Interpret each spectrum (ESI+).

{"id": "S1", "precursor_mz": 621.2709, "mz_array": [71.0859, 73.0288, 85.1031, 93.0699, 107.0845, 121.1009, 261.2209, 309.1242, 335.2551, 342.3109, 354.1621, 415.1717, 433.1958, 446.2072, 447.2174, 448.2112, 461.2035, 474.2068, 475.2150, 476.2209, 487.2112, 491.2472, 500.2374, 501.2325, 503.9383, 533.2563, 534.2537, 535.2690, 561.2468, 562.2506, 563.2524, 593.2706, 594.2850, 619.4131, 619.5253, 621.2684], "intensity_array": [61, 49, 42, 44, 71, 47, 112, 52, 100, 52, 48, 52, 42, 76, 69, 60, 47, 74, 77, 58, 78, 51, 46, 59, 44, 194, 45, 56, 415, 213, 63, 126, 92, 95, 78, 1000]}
Losses from the precursor: C6H10O4 to 475.2150. Fragments with one fitting formula: 121.1009 C9H13+, 93.0699 C7H9+, 73.0288 C3H5O2+, 71.0859 C5H11+. Elutes at 1518 s.

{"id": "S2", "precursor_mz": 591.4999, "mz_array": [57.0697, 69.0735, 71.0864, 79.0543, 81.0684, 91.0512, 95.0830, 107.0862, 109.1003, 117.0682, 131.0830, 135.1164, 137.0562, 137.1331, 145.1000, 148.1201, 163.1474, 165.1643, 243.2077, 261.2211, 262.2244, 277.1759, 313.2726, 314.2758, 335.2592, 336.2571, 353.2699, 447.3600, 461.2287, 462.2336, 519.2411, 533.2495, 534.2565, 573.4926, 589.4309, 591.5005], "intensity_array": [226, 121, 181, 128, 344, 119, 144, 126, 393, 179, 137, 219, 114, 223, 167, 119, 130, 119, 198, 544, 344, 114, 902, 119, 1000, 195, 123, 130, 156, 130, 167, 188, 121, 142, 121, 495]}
Fragments with one fitting formula: 163.1474 C12H19+, 135.1164 C10H15+, 109.1003 C8H13+, 79.0543 C6H7+, 57.0697 C4H9+. Tentative formulas, best first: C34H71O5S+ (score 0.09, explains 41%). Elutes at 1521 s.

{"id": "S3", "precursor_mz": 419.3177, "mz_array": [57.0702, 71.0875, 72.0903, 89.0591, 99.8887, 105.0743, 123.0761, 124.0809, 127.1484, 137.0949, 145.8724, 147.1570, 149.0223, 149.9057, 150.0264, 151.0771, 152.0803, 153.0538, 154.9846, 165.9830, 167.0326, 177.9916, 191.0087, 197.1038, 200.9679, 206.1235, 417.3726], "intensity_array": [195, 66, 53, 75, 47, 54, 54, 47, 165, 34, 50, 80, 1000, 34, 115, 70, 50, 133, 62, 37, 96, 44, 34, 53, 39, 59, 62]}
Fragments with one fitting formula: 127.1484 C9H19+, 89.0591 C4H9O2+, 57.0702 C4H9+. Tentative formulas, best first: C23H47O4S+ (score 0.23, explains 40%). Elutes at 1520 s.

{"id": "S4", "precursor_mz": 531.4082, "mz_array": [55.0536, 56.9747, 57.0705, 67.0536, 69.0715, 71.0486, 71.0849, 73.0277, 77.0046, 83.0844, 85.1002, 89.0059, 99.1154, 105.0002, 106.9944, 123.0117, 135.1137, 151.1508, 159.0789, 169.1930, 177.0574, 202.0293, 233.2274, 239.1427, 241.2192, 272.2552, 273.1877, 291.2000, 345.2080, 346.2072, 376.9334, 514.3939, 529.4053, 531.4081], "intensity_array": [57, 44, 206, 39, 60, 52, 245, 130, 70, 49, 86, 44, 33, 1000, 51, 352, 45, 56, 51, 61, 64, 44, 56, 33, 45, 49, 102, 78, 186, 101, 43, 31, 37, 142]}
Likely CCCCCCCCCCCCOC(=O)CCSCCC(=O)OCCCCCCC(O)CCCCC or a close isomer (C30H58O5S, [M+H]+). Likely class: Carboxylic acids and derivatives. (p = 0.82). Elutes at 1517 s.
Possible structures for C30H58O5S [M+H]+ (probability): Didodecyl 3,3'-sulphinylbispropionate, CCCCCCCCCCCCOC(=O)CC[S+]([O-])CCC(=O)OCCCCCCCCCCCC, p=30%; CCCCCCCCCCCCOC(=O)CCSCCC(=O)OCCCCCCC(O)CCCCC, p=5%; CCCCCCCCCCCCOC(=O)CCSCC(O)C(=O)OCCCCCCCCCCCC, p=4%; CC(C)CCCCCCCCCOC(=O)CC[S+]([O-])CCC(=O)OCCCCCCCCCC(C)C (in silico), p=3%; CCCCCCCCCCCCOC(=O)CCSCCC(=O)OCCCCCCCCCCCCO (in silico), p=3%; not listed, p=55%
Assigned peaks: 345.2080 C18H33O4S+; 273.1877 C15H29O2S+; 177.0574 C7H13O3S+; 123.0117 C3H7O3S+; 105.0002 C3H5O2S+; 89.0059 C3H5OS+; 85.1002 C6H13+; 83.0844 C6H11+; 77.0046 C2H5OS+; 73.0277 C3H5O2+; 71.0849 C5H11+; 71.0486 C4H7O+; 57.0705 C4H9+; 55.0536 C4H7+

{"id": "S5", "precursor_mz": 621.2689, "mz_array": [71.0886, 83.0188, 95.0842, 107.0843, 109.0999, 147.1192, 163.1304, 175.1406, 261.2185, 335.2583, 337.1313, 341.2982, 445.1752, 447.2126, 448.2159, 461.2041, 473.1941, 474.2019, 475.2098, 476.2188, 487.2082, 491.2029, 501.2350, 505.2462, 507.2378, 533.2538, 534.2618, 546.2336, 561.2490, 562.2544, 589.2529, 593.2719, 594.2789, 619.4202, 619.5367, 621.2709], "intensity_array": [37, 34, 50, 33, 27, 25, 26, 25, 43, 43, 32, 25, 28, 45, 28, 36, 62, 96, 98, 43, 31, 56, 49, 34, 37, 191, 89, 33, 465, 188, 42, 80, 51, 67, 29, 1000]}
Ion C36H37N4O6+, likely [M+H]+ of C36H36N4O6; structure open. Likely class: Tetrapyrroles and derivatives. A better scan would help confirm this. (p = 0.73). Elutes at 1518 s.
Assigned peaks: 621.2709 C36H37N4O6+ (precursor); 593.2719 C35H37N4O5+; 561.2490 C34H33N4O4+; 534.2618 C35H36NO4+; 533.2538 C33H33N4O3+; 507.2378 C31H31N4O3+; 505.2462 C33H33N2O3+; 501.2350 C30H33N2O5+; 491.2029 C27H29N3O6+•; 474.2019 C27H28N3O5+; 461.2041 C27H29N2O5+; 445.1752 C26H25N2O5+; 337.1313 C23H17N2O+; 109.0999 C8H13+; 107.0843 C8H11+

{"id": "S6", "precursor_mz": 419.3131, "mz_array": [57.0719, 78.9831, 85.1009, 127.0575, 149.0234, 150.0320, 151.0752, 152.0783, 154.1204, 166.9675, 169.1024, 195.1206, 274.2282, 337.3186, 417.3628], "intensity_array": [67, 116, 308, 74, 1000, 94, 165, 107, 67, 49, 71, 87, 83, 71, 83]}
Tentative composition C26H43O4+. Likely class: Benzene and substituted derivatives. (p = 0.76). Elutes at 1519 s.
Possible structures for C26H42O4 [M+H]+ (probability): Diisononyl phthalate, CC(C)CCCCCCOC(=O)c1ccccc1C(=O)OCCCCCCC(C)C, p=13%; not listed, p=87%
Assigned peaks: 151.0752 C9H11O2+; 149.0234 C8H5O3+; 85.1009 C6H13+

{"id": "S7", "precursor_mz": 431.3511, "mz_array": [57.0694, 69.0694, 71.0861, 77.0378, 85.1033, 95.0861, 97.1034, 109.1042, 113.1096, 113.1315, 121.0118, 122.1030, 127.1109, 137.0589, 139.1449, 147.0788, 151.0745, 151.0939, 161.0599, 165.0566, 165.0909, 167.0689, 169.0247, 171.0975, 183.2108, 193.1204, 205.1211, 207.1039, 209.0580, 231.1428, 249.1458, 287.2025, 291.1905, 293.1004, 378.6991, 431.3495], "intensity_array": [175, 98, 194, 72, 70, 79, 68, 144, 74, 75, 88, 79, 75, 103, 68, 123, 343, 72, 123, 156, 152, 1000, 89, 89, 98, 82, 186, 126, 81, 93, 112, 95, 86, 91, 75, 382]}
Tentative composition C28H47O3+. (p = 0.59). Elutes at 1529 s.
Assigned peaks: 431.3495 C28H47O3+ (precursor); 205.1211 C13H17O2+; 183.2108 C13H27+; 167.0689 C9H11O3+; 165.0909 C10H13O2+; 161.0599 C10H9O2+; 151.0745 C9H11O2+; 137.0589 C8H9O2+; 127.1109 C8H15O+; 113.1315 C8H17+; 95.0861 C7H11+; 77.0378 C6H5+; 71.0861 C5H11+; 69.0694 C5H9+; 57.0694 C4H9+

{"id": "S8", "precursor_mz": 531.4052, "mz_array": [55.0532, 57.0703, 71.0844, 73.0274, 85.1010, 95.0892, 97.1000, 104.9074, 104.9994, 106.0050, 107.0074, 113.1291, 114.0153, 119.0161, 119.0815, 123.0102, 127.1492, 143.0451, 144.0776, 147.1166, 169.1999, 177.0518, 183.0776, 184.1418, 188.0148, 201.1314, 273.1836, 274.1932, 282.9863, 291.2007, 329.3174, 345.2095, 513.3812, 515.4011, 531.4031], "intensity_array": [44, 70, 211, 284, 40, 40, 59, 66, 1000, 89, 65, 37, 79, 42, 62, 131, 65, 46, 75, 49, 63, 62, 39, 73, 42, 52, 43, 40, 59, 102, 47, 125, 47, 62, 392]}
Likely CCCCCCCCCCCCOC(=O)CCSCCC(=O)OCCCCCCC(O)CCCCC or a close isomer (C30H58O5S, [M+H]+). Likely class: Carboxylic acids and derivatives. (p = 0.75). Elutes at 1516 s.
Possible structures for C30H58O5S [M+H]+ (probability): Didodecyl 3,3'-sulphinylbispropionate, CCCCCCCCCCCCOC(=O)CC[S+]([O-])CCC(=O)OCCCCCCCCCCCC, p=20%; CCCCCCCCCCCCOC(=O)CCSCCC(=O)OCCCCCCC(O)CCCCC, p=9%; CCCCCCCCCCCCOC(=O)CCSCC(O)C(=O)OCCCCCCCCCCCC, p=6%; not listed, p=65%
Assigned peaks: 531.4031 C30H59O5S+ (precursor); 345.2095 C18H33O4S+; 273.1836 C18H25O2+; 147.1166 C11H15+; 123.0102 C3H7O3S+; 119.0161 C4H7O2S+; 104.9994 C3H5O2S+; 97.1000 C7H13+; 85.1010 C6H13+; 73.0274 C3H5O2+; 71.0844 C5H11+; 57.0703 C4H9+; 55.0532 C4H7+

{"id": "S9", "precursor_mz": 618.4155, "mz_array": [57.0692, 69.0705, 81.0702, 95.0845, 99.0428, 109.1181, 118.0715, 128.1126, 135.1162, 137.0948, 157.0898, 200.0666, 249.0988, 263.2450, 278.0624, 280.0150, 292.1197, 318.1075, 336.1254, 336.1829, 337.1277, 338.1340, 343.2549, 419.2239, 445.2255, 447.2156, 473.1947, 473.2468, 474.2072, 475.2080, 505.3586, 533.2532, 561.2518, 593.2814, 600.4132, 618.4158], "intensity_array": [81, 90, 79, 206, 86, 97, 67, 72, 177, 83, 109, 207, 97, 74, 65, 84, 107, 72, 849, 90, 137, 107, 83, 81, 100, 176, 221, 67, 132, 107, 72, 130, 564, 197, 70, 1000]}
Fragments with one fitting formula: 135.1162 C10H15+, 95.0845 C7H11+, 81.0702 C6H9+, 57.0692 C4H9+. Elutes at 1531 s.

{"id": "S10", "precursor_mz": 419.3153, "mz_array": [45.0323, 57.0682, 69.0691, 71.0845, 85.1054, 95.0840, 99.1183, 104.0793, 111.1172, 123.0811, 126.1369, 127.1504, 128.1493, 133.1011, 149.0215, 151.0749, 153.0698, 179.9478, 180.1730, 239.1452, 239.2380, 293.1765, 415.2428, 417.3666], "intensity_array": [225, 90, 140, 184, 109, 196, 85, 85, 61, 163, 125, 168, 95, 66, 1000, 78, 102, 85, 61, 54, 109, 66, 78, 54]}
Ion formula C26H43O4+; adduct and structure open. Some main peaks are unassigned, so the spectrum may be mixed. Elutes at 1519 s.

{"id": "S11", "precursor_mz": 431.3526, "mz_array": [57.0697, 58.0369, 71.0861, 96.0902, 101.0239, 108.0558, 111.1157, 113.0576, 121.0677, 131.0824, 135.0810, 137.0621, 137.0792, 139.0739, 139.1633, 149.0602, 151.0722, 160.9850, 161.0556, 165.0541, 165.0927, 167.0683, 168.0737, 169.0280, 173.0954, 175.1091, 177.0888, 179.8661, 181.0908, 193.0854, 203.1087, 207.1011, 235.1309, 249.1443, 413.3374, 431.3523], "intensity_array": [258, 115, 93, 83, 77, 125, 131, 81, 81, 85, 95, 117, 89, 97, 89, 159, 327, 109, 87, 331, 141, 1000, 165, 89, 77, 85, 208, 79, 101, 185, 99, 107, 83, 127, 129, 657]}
Ion formula C28H47O3+; adduct and structure open. A better scan would help confirm this. Some main peaks are unassigned, so the spectrum may be mixed. Elutes at 1528 s.

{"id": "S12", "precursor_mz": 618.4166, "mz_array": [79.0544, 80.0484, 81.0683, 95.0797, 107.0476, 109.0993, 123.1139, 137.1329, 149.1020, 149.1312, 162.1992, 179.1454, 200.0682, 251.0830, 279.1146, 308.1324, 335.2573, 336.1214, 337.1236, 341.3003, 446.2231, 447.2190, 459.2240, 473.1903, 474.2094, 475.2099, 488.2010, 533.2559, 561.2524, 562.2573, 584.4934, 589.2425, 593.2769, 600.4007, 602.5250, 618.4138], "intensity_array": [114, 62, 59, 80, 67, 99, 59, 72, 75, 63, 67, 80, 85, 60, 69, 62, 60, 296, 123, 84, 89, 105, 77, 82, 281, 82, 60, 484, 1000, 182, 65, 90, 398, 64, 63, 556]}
Fragments with one fitting formula: 137.1329 C10H17+, 79.0544 C6H7+. Elutes at 1529 s.

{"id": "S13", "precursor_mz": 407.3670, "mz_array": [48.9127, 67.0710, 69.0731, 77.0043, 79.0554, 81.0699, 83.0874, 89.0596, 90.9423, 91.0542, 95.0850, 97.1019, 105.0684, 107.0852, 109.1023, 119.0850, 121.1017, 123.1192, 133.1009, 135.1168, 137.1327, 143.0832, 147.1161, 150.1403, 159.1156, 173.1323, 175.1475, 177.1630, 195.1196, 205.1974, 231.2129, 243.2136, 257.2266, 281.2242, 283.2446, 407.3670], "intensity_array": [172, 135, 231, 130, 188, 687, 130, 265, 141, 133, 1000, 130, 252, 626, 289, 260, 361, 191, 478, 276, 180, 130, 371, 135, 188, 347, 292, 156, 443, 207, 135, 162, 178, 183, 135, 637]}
Tentative composition C30H47+. (p = 0.58). Elutes at 1525 s.
Assigned peaks: 407.3670 C30H47+ (precursor); 257.2266 C19H29+; 177.1630 C13H21+; 175.1475 C13H19+; 173.1323 C13H17+; 159.1156 C12H15+; 147.1161 C11H15+; 137.1327 C10H17+; 135.1168 C10H15+; 133.1009 C10H13+; 121.1017 C9H13+; 119.0850 C9H11+; 107.0852 C8H11+; 97.1019 C7H13+; 95.0850 C7H11+; 91.0542 C7H7+; 81.0699 C6H9+

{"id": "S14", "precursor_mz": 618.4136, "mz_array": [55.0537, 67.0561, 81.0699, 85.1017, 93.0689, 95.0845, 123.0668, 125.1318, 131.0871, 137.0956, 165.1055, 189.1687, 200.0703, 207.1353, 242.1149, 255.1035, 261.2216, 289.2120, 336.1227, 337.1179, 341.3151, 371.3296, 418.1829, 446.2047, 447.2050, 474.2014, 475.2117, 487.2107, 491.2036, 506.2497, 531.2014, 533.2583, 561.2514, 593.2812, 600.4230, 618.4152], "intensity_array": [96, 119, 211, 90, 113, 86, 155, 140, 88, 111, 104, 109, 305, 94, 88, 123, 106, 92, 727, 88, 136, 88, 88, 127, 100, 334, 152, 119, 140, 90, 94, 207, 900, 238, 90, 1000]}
Fragments with one fitting formula: 137.0956 C9H13O+, 125.1318 C9H17+, 95.0845 C7H11+, 93.0689 C7H9+, 85.1017 C6H13+, 81.0699 C6H9+, 55.0537 C4H7+. Elutes at 1530 s.

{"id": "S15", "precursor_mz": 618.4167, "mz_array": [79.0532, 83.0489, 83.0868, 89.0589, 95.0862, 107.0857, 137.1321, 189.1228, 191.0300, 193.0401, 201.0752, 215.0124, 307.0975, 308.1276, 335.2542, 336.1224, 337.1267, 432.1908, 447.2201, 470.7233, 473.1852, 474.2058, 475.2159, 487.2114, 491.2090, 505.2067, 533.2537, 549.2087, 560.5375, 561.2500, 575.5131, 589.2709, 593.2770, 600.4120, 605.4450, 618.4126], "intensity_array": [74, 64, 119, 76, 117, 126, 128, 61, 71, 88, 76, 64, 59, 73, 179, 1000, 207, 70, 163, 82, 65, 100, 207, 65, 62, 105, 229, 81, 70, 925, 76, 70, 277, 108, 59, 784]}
Fragments with one fitting formula: 137.1321 C10H17+, 107.0857 C8H11+, 89.0589 C4H9O2+, 83.0489 C5H7O+. Elutes at 1529 s.

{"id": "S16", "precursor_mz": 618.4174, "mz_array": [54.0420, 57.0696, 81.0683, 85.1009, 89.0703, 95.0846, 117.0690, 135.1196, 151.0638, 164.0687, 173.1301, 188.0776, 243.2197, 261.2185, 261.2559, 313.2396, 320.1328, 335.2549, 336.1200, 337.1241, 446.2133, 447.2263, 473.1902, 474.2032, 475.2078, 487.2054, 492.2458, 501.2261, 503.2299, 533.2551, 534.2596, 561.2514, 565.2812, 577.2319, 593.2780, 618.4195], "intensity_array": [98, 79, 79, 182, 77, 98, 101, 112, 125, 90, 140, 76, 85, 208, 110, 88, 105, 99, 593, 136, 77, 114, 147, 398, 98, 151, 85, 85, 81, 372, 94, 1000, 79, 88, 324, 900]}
Fragments with one fitting formula: 117.0690 C9H9+, 95.0846 C7H11+, 89.0703 C3H9N2O+, 85.1009 C6H13+, 57.0696 C4H9+. Elutes at 1530 s.

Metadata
Organism or sample type: Nepenthes x ventrata
Mass spectrometer: Bruker Daltonics maXis series
Preparation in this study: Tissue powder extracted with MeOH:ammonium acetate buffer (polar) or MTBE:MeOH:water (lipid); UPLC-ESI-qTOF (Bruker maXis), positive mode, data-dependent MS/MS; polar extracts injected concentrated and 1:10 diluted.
Time: 72 h
Method: concentrated injection, positive mode
Extract: polar (methanol buffer)
Material: pitcher tissue
Treatment: fed Drosophila melanogaster
Project: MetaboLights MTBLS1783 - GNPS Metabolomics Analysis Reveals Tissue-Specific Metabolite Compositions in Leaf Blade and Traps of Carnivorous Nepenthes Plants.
Tags: GNPS Metabolomics MetaboLights
